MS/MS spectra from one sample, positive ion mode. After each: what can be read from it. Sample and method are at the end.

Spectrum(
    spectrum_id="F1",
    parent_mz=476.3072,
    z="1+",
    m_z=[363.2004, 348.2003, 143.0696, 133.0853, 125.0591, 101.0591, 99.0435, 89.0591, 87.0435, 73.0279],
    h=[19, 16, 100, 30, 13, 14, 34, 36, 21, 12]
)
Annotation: Ion C20H46NO11+, likely [M+NH4]+ of C20H42O11; structure open. Confidence 0.81. Elutes at 306 s.
Candidates for C20H42O11 [M+NH4]+, with the chance of each: 0.12 decaethylene glycol, OCCOCCOCCOCCOCCOCCOCCOCCOCCOCCO; 0.88 not listed
Annotated peaks: m/z 73.0279 C3H5O2+; m/z 87.0435 C4H7O2+; m/z 89.0591 C4H9O2+; m/z 99.0435 C5H7O2+; m/z 101.0591 C5H9O2+; m/z 125.0591 C7H9O2+; m/z 133.0853 C6H13O3+; m/z 143.0696 C7H11O3+; m/z 363.2004 C17H31O8+ loss of C3H15NO3

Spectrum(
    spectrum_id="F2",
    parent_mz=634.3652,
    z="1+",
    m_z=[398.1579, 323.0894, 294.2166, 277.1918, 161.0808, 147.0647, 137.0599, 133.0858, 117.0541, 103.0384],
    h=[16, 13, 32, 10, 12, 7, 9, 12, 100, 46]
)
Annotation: Tentative composition C27H56NO15+. Confidence 0.58. Elutes at 282 s.
Annotated peaks: m/z 103.0384 C4H7O3+; m/z 117.0541 C5H9O3+; m/z 133.0858 C6H13O3+; m/z 137.0599 C8H9O2+; m/z 147.0647 C6H11O4+; m/z 161.0808 C7H13O4+; m/z 323.0894 C19H15O5+

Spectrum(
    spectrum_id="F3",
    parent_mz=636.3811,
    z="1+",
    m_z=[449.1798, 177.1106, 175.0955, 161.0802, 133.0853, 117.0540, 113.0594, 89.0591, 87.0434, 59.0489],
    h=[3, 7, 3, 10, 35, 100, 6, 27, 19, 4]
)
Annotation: Likely COC(=O)COCCOCCOCCOCCOCCOCCOCCOCCOCCOCCOCCOCCO (C27H54O15, [M+NH4]+). Likely class: Carboxylic acids and derivatives. Confidence 0.73. Elutes at 285 s.
Candidates for C27H54O15 [M+NH4]+, with the chance of each: 0.73 COC(=O)COCCOCCOCCOCCOCCOCCOCCOCCOCCOCCOCCOCCO; 0.06 O=C(O)CCOCCOCCOCCOCCOCCOCCOCCOCCOCCOCCOCCOCCO; 0.21 not listed
Annotated peaks: m/z 59.0489 C3H7O+; m/z 87.0434 C4H7O2+; m/z 89.0591 C4H9O2+ (piece *CCOCCO); m/z 113.0594 C6H9O2+; m/z 117.0540 C5H9O3+; m/z 133.0853 C6H13O3+ (piece *CCOCCOCCO); m/z 161.0802 C7H13O4+; m/z 177.1106 C8H17O4+ (piece *CCOCCOCCOCCO)

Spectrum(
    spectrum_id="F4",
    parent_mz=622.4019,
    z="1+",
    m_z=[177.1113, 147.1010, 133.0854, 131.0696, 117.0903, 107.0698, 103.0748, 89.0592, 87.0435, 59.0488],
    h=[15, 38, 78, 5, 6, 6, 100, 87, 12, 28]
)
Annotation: Tentatively COCCOCCOCCOCCOCCOCCOCCOCCOCCOCCOCCOCCOCCO (C27H56O14, [M+NH4]+). Likely class: Organooxygen compounds. Confidence 0.64. Elutes at 280 s.
Candidates for C27H56O14 [M+NH4]+, with the chance of each: 0.64 COCCOCCOCCOCCOCCOCCOCCOCCOCCOCCOCCOCCOCCO; 0.36 not listed
Annotated peaks: m/z 59.0488 C3H7O+; m/z 87.0435 C4H7O2+; m/z 89.0592 C4H9O2+; m/z 103.0748 C5H11O2+; m/z 107.0698 C4H11O3+; m/z 117.0903 C6H13O2+; m/z 131.0696 C6H11O3+; m/z 133.0854 C6H13O3+; m/z 147.1010 C7H15O3+; m/z 177.1113 C8H17O4+

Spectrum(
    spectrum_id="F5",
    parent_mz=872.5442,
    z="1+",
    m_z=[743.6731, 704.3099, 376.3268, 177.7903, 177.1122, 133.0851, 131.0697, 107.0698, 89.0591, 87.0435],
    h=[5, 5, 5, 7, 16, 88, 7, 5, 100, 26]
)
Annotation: Likely OCCOCCOCCOCCOCCOCCOCCOCCOCCOCCOCCOCCOCCOCCOCCOCCOCCOCCOCCO (C38H78O20, [M+NH4]+). Confidence 0.72. Elutes at 290 s.
Candidates for C38H78O20 [M+NH4]+, with the chance of each: 0.72 OCCOCCOCCOCCOCCOCCOCCOCCOCCOCCOCCOCCOCCOCCOCCOCCOCCOCCOCCO; 0.28 not listed
Annotated peaks: m/z 87.0435 C4H7O2+; m/z 89.0591 C4H9O2+ (piece *CCOCCO); m/z 107.0698 C4H11O3+ (piece *OCCOCCO); m/z 131.0697 C6H11O3+; m/z 133.0851 C6H13O3+ (piece *CCOCCOCCO); m/z 177.1122 C8H17O4+ (piece *CCOCCOCCOCCO)

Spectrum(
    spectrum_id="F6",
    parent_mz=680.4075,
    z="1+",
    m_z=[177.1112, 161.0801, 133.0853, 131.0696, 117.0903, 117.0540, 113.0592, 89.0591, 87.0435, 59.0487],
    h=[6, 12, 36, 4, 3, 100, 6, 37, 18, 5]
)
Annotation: Tentatively COC(=O)COCCOCCOCCOCCOCCOCCOCCOCCOCCOCCOCCOCCOCCO (C29H58O16, [M+NH4]+). Likely class: Carboxylic acids and derivatives. Confidence 0.69. Elutes at 292 s.
Candidates for C29H58O16 [M+NH4]+, with the chance of each: 0.69 COC(=O)COCCOCCOCCOCCOCCOCCOCCOCCOCCOCCOCCOCCOCCO; 0.03 O=C(O)CCOCCOCCOCCOCCOCCOCCOCCOCCOCCOCCOCCOCCOCCO; 0.28 not listed
Annotated peaks: m/z 59.0487 C3H7O+; m/z 87.0435 C4H7O2+; m/z 89.0591 C4H9O2+; m/z 113.0592 C6H9O2+; m/z 117.0540 C5H9O3+; m/z 133.0853 C6H13O3+; m/z 161.0801 C7H13O4+; m/z 177.1112 C8H17O4+

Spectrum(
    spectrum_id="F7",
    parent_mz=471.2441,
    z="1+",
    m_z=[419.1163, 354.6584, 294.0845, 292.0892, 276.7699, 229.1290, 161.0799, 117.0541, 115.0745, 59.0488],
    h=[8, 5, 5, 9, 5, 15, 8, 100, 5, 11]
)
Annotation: Ion C20H39O12+, likely [M+H]+ of C20H38O12; structure open. Likely class: Carboxylic acids and derivatives. Confidence 0.79. Elutes at 295 s.
Candidates for C20H38O12 [M+H]+, with the chance of each: 0.46 O=C(O)CCOCCOCCOCCOCCOCCOCCOCCOCCC(=O)O; 0.10 COC(=O)COCCOCCOCCOCCOCCOCCOCCOCC(=O)OC; 0.08 COC(=O)COCCOCCOCCOCCOCCOCCOCCOCCC(=O)O; 0.36 not listed
Annotated peaks: m/z 59.0488 C3H7O+; m/z 115.0745 C6H11O2+; m/z 117.0541 C5H9O3+; m/z 161.0799 C7H13O4+

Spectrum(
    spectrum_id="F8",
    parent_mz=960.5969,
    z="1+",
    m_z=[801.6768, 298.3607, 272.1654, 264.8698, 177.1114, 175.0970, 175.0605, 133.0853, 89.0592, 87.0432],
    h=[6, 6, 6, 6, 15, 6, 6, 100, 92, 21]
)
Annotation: Likely OCCOCCOCCOCCOCCOCCOCCOCCOCCOCCOCCOCCOCCOCCOCCOCCOCCOCCOCCOCCOCCO (C42H86O22, [M+NH4]+). Likely class: Organooxygen compounds. Confidence 0.75. Elutes at 299 s.
Candidates for C42H86O22 [M+NH4]+, with the chance of each: 0.75 OCCOCCOCCOCCOCCOCCOCCOCCOCCOCCOCCOCCOCCOCCOCCOCCOCCOCCOCCOCCOCCO; 0.25 not listed
Annotated peaks: m/z 87.0432 C4H7O2+; m/z 89.0592 C4H9O2+ (piece *CCOCCO); m/z 133.0853 C6H13O3+ (piece *CCOCCOCCO); m/z 177.1114 C8H17O4+ (piece *CCOCCOCCOCCO)

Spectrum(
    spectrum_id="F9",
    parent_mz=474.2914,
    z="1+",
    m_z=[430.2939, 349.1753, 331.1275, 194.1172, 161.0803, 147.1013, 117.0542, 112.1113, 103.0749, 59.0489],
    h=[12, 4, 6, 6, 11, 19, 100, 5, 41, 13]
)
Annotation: Tentatively COCCOCCOCCOCCOCCOCCOCCOCCOCC(=O)OC (C20H40O11, [M+NH4]+). Confidence 0.66. Elutes at 289 s.
Candidates for C20H40O11 [M+NH4]+, with the chance of each: 0.66 COCCOCCOCCOCCOCCOCCOCCOCCOCC(=O)OC; 0.05 COCCOCCOCCOCCOCCOCCOCCOCCOCCC(=O)O; 0.29 not listed
Annotated peaks: m/z 59.0489 C3H7O+; m/z 103.0749 C5H11O2+; m/z 117.0542 C5H9O3+; m/z 147.1013 C7H15O3+; m/z 161.0803 C7H13O4+; m/z 194.1172 C11H16NO2+

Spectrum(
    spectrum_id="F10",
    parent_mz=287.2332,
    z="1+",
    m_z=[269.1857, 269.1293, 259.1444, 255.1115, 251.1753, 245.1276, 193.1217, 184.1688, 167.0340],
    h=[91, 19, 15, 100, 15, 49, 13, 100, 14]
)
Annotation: Tentative composition C15H31N2O3+. A better scan would help confirm this. Elutes at 288 s.

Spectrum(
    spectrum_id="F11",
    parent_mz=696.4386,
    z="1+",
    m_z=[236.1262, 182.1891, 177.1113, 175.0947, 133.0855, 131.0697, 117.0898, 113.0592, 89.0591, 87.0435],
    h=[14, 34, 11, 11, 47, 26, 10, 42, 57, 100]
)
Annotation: Tentative composition C30H66NO16+. Confidence 0.75. Elutes at 301 s.
Annotated peaks: m/z 87.0435 C4H7O2+; m/z 89.0591 C4H9O2+; m/z 113.0592 C6H9O2+; m/z 117.0898 C6H13O2+; m/z 131.0697 C6H11O3+; m/z 133.0855 C6H13O3+; m/z 177.1113 C8H17O4+; m/z 182.1891 C12H24N+

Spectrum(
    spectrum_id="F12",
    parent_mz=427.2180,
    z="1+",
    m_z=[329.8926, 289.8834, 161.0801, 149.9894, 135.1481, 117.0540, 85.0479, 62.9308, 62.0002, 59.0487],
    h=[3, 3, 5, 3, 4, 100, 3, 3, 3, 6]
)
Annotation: Tentatively O=C(O)CCOCCOCCOCCOCCOCCOCCOCCC(=O)O (C18H34O11, [M+H]+). A better scan would help confirm this. Confidence 0.60. Elutes at 283 s.
Candidates for C18H34O11 [M+H]+, with the chance of each: 0.60 O=C(O)CCOCCOCCOCCOCCOCCOCCOCCC(=O)O; 0.40 not listed
Annotated peaks: m/z 59.0487 C3H7O+; m/z 117.0540 C5H9O3+; m/z 161.0801 C7H13O4+

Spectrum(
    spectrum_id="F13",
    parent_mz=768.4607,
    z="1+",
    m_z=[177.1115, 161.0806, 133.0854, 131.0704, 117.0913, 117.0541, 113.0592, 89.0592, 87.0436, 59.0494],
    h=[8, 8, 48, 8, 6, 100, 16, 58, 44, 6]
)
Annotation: Tentatively COC(=O)COCCOCCOCCOCCOCCOCCOCCOCCOCCOCCOCCOCCOCCOCCOCCO (C33H66O18, [M+NH4]+). Likely class: Carboxylic acids and derivatives. Confidence 0.51. Elutes at 306 s.
Candidates for C33H66O18 [M+NH4]+, with the chance of each: 0.51 COC(=O)COCCOCCOCCOCCOCCOCCOCCOCCOCCOCCOCCOCCOCCOCCOCCO; 0.09 O=C(O)CCOCCOCCOCCOCCOCCOCCOCCOCCOCCOCCOCCOCCOCCOCCOCCO; 0.40 not listed
Annotated peaks: m/z 59.0494 C3H7O+; m/z 87.0436 C4H7O2+; m/z 89.0592 C4H9O2+; m/z 113.0592 C6H9O2+; m/z 117.0541 C5H9O3+; m/z 117.0913 C6H13O2+; m/z 131.0704 C6H11O3+; m/z 133.0854 C6H13O3+; m/z 161.0806 C7H13O4+; m/z 177.1115 C8H17O4+

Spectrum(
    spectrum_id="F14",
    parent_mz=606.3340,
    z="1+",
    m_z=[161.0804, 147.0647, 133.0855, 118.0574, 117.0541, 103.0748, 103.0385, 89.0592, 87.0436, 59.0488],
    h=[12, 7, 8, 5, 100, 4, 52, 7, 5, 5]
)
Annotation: Likely COC(=O)COCCOCCOCCOCCOCCOCCOCCOCCOCCOCCOCC(=O)O (C25H48O15, [M+NH4]+). Likely class: Carboxylic acids and derivatives. Confidence 0.71. Elutes at 281 s.
Candidates for C25H48O15 [M+NH4]+, with the chance of each: 0.71 COC(=O)COCCOCCOCCOCCOCCOCCOCCOCCOCCOCCOCC(=O)O; 0.29 not listed
Annotated peaks: m/z 59.0488 C3H7O+; m/z 87.0436 C4H7O2+; m/z 89.0592 C4H9O2+; m/z 103.0385 C4H7O3+; m/z 117.0541 C5H9O3+ (piece *CCOCC(=O)OC); m/z 133.0855 C6H13O3+; m/z 147.0647 C6H11O4+; m/z 161.0804 C7H13O4+ (piece *CCOCCOCC(=O)OC)

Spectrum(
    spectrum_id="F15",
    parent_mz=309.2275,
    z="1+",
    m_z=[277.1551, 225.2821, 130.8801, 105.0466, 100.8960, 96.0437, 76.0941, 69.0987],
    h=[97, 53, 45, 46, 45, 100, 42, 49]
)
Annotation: The ion is C15H33O6+. A better scan would help confirm this. Elutes at 298 s.

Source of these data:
Source given for the study: environmental samples
Mass spectrometer: LTQ Orbitrap Elite
Sample: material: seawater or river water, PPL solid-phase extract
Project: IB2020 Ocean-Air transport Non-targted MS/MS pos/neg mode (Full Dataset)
